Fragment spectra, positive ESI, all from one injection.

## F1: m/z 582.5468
strong (>30%): 264.272 564.538 [C36H70NO3+ loss of H2O] 565.540
medium (5-30%): 265.274 281.246 [C18H33O2+] 282.284 528.521 546.531 547.526 566.550 579.525
weak (<5%): 76.031 80.954 82.952 95.091 111.122 139.122 195.148 252.273 266.278 283.117 283.276 301.153 368.806 388.747 413.147 452.725 465.435 467.301 516.532 539.444 547.562 548.535 561.479 573.506 579.472
Call: Composition C36H72NO4+; not identified further. A better scan would help confirm this. tR 8.7 min.

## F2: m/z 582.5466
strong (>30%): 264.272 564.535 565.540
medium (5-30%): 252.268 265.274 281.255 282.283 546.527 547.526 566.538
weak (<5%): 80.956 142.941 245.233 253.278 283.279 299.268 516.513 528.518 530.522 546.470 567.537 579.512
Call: Composition C36H72NO4+; not identified further. A better scan would help confirm this. tR 8.7 min.

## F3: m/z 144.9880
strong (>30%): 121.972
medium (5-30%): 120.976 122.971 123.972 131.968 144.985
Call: Likely inorganic or metal-containing ion. A better scan would help confirm this. tR 8.5 min.

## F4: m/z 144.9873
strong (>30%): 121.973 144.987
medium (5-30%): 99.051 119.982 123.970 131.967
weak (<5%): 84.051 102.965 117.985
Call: Likely inorganic or metal-containing ion. tR 8.5 min.

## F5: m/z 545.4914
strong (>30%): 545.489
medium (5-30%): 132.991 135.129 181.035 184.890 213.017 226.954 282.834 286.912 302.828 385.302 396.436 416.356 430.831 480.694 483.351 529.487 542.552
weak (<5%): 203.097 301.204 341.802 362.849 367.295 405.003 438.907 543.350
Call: Best ion formula, uncertain: C34H66NaO3+. This ion alone may not settle the call. tR 8.6 min.

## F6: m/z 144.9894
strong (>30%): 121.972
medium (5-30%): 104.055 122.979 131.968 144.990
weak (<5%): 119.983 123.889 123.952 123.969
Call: Likely inorganic or metal-containing ion. tR 8.4 min.

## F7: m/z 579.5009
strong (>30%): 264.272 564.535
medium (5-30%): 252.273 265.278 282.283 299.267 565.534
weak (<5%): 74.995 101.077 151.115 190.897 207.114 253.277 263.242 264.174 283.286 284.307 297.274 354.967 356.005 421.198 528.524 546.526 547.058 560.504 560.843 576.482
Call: Best ion formula, uncertain: C36H67O5+. A better scan would help confirm this. Some main peaks are unassigned, so the spectrum may be mixed. tR 8.7 min.

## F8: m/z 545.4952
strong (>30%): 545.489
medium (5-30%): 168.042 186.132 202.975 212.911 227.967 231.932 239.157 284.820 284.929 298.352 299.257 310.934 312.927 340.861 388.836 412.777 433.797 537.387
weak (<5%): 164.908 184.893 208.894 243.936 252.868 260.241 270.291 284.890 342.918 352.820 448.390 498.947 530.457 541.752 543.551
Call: Best ion formula, uncertain: C34H66NaO3+. This ion alone may not settle the call. tR 8.6 min.

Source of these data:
Species: Homo sapiens
MS platform: impact
Preparation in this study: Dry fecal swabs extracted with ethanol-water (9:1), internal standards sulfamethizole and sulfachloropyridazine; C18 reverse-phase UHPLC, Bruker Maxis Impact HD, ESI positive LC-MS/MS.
Clinical group: healthy
Time: day 6
Material: feces
Extract: ethanol-water (9:1)
Method: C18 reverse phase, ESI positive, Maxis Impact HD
Data set: Malawi Legume Study
MassIVE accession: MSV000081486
